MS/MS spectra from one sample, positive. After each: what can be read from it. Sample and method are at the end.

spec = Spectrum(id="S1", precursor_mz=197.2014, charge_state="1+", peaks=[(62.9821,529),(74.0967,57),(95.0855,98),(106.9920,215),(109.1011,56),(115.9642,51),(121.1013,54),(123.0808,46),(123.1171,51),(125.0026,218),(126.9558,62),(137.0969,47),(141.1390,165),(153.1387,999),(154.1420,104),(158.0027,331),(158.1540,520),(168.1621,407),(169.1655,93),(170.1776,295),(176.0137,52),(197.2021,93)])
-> Mass differences fit C4H8 to 141.1390. Fragments with one fitting formula: 153.1387 C9H17N2+, 141.1390 C8H17N2+, 123.1171 C9H15+, 109.1011 C8H13+, 95.0855 C7H11+, 74.0967 C4H12N+. Retention time: 315 s.

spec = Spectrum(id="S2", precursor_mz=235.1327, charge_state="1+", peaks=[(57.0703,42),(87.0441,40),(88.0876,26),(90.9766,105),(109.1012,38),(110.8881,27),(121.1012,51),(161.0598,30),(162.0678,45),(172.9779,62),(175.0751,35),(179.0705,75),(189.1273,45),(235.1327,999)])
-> Tentative composition C14H19O3+. Estimated probability 0.86. Retention time: 349 s.
Peaks: 57.0703 = C4H9+; 87.0441 = C4H7O2+; 109.1012 = C8H13+; 121.1012 = C9H13+; 161.0598 = C10H9O2+ loss of C4H10O; 162.0678 = C10H10O2+•; 175.0751 = C11H11O2+ loss of C3H8O; 179.0705 = C10H11O3+ loss of C4H8; 189.1273 = C13H17O+ loss of CH2O2; 235.1327 = C14H19O3+ precursor

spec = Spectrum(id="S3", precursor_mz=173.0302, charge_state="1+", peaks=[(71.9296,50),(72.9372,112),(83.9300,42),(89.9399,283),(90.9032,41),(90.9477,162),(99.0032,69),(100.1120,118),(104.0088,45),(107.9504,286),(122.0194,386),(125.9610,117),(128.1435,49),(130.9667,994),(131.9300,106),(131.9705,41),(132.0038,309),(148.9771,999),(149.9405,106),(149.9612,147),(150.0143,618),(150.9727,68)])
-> Reads as inorganic or metal-containing ion. Estimated probability 0.80. Retention time: 540 s.

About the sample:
Instrument: Q Exactive
Study design: Runs include samples, blanks and pooled QC mixes run before, during and after the sequence.
Data set: Laboratory UC Berkeley Metabolomics
MassIVE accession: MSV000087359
